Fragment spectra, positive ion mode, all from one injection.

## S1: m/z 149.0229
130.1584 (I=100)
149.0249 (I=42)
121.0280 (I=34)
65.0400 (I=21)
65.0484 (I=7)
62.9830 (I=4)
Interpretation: Best ion formula, uncertain: C8H5O3+. A better scan would help confirm this. Some main peaks are unassigned, so the spectrum may be mixed. It comes off at 9.5 min.

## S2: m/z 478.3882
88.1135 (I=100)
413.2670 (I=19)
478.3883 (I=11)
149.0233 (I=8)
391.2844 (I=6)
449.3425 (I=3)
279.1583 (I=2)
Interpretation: Best ion formula, uncertain: C29H52NO4+. A better scan would help confirm this. It comes off at 9.5 min.

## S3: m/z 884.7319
884.7337 (I=100) C55H98NO7+ precursor
573.4876 (I=31) C37H65O4+
575.5026 (I=31) C37H67O4+
867.7073 (I=12) C55H95O7+ loss of NH3
601.5179 (I=3) C39H69O4+
393.2921 (I=3)
184.0732 (I=3)
599.5035 (I=3) C39H67O4+
597.4864 (I=2) C39H65O4+
149.0230 (I=2) C8H5O3+
150.0265 (I=2)
849.6958 (I=2) C55H93O6+ loss of H2O + NH3
613.4814 (I=1) C39H65O5+
587.4702 (I=1) C37H63O5+
611.4642 (I=1) C39H63O5+
783.5720 (I=1)
625.5201 (I=1)
337.2739 (I=1)
Interpretation: Best ion formula, uncertain: C55H98NO7+. It comes off at 9.6 min.

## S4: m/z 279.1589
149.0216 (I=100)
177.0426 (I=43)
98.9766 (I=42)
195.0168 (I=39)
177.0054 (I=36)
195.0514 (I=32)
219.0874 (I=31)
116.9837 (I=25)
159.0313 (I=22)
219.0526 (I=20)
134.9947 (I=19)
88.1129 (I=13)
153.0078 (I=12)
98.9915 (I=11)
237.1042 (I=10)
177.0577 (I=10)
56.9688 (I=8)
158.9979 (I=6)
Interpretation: The ion is C16H23O4+. Some main peaks are unassigned, so the spectrum may be mixed. It comes off at 9.6 min.

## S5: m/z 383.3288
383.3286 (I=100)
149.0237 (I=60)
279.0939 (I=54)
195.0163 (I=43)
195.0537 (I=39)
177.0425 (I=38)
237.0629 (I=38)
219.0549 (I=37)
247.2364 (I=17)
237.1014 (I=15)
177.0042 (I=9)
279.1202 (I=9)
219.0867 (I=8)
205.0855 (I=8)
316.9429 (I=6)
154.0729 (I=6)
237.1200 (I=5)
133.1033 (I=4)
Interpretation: Best ion formula, uncertain: C27H43O+. Possibly formed in the source. Some main peaks are unassigned, so the spectrum may be mixed. It comes off at 9.6 min.

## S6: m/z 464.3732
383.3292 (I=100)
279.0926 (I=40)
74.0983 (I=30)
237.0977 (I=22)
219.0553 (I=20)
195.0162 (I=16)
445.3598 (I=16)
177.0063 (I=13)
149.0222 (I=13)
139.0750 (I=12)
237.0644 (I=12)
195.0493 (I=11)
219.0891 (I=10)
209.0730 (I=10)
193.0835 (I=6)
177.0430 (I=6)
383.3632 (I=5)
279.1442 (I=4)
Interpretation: Best ion formula, uncertain: C28H50NO4+. It comes off at 9.6 min.

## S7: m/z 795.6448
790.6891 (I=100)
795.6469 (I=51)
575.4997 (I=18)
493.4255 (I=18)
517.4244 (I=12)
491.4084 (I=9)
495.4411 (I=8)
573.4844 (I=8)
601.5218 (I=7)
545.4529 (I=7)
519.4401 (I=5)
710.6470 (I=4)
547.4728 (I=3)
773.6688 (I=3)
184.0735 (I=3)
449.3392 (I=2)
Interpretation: Best ion formula, uncertain: C49H88NaO6+. Some main peaks are unassigned, so the spectrum may be mixed. It comes off at 9.7 min.

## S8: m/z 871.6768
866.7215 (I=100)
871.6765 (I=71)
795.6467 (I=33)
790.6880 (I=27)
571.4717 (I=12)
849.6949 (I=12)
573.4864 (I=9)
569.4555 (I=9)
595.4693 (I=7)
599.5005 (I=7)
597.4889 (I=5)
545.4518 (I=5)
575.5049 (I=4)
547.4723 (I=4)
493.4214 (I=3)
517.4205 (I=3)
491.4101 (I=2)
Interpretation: Best ion formula, uncertain: C55H92NaO6+. It comes off at 9.7 min.

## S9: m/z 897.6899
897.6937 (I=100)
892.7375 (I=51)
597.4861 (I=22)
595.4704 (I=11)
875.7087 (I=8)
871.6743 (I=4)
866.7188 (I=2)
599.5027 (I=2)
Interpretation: The ion is C57H94NaO6+. It comes off at 9.7 min.

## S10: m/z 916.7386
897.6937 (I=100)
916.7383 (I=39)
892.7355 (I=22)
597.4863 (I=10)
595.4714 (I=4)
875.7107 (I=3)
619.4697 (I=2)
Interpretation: The ion is C59H98NO6+. Some main peaks are unassigned, so the spectrum may be mixed. It comes off at 9.7 min.

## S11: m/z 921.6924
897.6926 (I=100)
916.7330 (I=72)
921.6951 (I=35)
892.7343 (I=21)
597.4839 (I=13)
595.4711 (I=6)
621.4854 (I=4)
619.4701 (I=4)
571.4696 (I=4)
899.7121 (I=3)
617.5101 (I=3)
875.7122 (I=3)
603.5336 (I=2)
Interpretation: The ion is C59H94NaO6+. Another ion of the same compound would help confirm this. It comes off at 9.7 min.

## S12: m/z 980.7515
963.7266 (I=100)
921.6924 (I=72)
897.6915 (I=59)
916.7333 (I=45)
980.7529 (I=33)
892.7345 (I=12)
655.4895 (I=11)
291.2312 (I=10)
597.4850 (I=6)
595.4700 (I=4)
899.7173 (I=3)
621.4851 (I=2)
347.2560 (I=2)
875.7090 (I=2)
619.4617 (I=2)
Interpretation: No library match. No formula scored well. Neutral losses: NH3 to 963.7266, CH2O2 + H2O to 916.7333. It comes off at 9.7 min.

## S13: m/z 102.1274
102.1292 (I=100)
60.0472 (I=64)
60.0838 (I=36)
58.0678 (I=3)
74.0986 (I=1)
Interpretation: Best ion formula, uncertain: C6H16N+. It comes off at 9.7 min.

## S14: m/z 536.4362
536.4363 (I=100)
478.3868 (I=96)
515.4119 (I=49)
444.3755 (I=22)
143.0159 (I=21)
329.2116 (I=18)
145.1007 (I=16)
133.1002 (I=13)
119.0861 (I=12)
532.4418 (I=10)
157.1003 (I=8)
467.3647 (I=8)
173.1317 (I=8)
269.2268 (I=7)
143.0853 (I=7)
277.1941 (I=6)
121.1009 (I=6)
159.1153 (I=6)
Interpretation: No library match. No formula scored well. Low-mass fragments fit 173.1317 C13H17+, 157.1003 C12H13+, 145.1007 C11H13+, 143.0853 C11H11+, 121.1009 C9H13+, 119.0861 C9H11+. It comes off at 9.7 min.

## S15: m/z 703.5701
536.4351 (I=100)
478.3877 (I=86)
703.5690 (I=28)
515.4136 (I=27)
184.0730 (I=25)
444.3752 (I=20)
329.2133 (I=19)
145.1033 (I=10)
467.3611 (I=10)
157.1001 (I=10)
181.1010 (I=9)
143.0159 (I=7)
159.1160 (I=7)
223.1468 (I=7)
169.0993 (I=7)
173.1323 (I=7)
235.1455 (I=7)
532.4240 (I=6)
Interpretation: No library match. No formula scored well. Low-mass fragments fit 173.1323 C13H17+, 159.1160 C12H15+. It comes off at 9.7 min.

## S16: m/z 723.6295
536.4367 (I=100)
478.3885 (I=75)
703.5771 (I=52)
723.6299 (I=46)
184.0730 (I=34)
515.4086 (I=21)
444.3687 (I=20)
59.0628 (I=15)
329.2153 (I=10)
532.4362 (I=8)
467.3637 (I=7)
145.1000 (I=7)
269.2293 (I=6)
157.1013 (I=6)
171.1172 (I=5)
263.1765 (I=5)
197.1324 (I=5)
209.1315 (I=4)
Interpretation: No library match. No formula scored well. Low-mass fragments fit 171.1172 C13H15+, 157.1013 C12H13+. It comes off at 9.7 min.

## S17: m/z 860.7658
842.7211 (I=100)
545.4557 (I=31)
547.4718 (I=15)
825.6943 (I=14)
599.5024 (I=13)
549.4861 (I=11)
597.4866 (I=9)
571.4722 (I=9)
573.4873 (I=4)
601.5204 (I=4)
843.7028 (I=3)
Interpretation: Best ion formula, uncertain: C54H102NO6+. A better scan would help confirm this. Some main peaks are unassigned, so the spectrum may be mixed. It comes off at 9.7 min.

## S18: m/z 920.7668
920.7667 (I=100) C59H102NO6+ precursor
860.7069 (I=78)
842.7220 (I=71) C53H96NO6+ loss of C6H6
549.4860 (I=27) C35H65O4+
545.4567 (I=16) C35H61O4+
599.5042 (I=11) C39H67O4+
825.6923 (I=10) C53H93O6+ loss of C6H9N
547.4705 (I=9) C35H63O4+
601.5156 (I=6) C39H69O4+
571.4716 (I=6) C37H63O4+
843.7040 (I=6)
575.5033 (I=5) C37H67O4+
573.4876 (I=5) C37H65O4+
597.4843 (I=5) C39H65O4+
577.5181 (I=4) C37H69O4+
860.6068 (I=4)
551.4991 (I=4)
603.5312 (I=4) C39H71O4+
Interpretation: Best ion formula, uncertain: C59H102NO6+. Likely class: Glycerolipids. It comes off at 9.7 min.

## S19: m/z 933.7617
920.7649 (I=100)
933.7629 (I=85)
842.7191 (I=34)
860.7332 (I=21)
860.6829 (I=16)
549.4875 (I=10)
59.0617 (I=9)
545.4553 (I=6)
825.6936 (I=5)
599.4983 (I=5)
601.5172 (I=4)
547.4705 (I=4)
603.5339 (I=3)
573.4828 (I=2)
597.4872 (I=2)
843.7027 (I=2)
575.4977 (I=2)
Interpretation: Best ion formula, uncertain: C59H101N2O6+. Another ion of the same compound would help confirm this. It comes off at 9.8 min.

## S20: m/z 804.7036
429.3701 (I=100) C29H49O2+
804.7060 (I=89) C50H94NO6+ precursor
165.0909 (I=49) C10H13O2+
522.5247 (I=13) C34H68NO2+
505.4200 (I=12)
547.4645 (I=12)
414.2690 (I=12)
507.4423 (I=10) C32H59O4+
531.4440 (I=9) C34H59O4+
219.1354 (I=8)
163.1113 (I=8) C11H15O+
575.5073 (I=8)
191.1041 (I=8)
509.4513 (I=8)
149.0935 (I=7)
184.0725 (I=6)
187.1100 (I=5)
173.1281 (I=5)
Interpretation: Best ion formula, uncertain: C50H94NO6+. It comes off at 9.8 min.

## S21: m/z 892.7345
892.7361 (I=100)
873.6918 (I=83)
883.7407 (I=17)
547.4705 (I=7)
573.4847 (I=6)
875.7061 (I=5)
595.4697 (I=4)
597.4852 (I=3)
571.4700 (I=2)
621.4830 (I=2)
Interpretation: Best ion formula, uncertain: C57H98NO6+. A better scan would help confirm this. Some main peaks are unassigned, so the spectrum may be mixed. It comes off at 9.9 min.

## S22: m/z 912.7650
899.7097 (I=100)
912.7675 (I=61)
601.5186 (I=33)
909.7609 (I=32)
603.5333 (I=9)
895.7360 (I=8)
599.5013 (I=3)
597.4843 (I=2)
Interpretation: Best ion formula, uncertain: C57H102NO7+. Some main peaks are unassigned, so the spectrum may be mixed. It comes off at 9.9 min.

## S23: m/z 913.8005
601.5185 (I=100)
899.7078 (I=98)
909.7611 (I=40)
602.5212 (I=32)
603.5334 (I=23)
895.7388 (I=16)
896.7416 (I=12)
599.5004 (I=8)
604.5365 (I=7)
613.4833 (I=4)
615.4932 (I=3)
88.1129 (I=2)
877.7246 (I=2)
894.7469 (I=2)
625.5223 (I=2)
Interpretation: Best ion formula, uncertain: C58H106NO6+. The selected precursor is its M+1 isotope peak. It comes off at 9.9 min.

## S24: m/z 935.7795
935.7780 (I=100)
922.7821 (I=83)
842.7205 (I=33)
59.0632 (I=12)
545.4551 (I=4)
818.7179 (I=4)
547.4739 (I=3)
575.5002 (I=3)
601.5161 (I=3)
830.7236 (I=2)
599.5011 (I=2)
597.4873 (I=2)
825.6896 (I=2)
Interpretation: Best ion formula, uncertain: C59H103N2O6+. Another ion of the same compound would help confirm this. It comes off at 9.9 min.

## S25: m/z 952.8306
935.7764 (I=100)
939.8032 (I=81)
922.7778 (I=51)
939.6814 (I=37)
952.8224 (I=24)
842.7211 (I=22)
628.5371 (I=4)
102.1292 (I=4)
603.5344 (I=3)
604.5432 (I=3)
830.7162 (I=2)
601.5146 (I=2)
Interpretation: Best ion formula, uncertain: C61H110NO6+. Some main peaks are unassigned, so the spectrum may be mixed. It comes off at 9.9 min.

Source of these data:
Species: Homo sapiens
Run details: material: plasma
Study: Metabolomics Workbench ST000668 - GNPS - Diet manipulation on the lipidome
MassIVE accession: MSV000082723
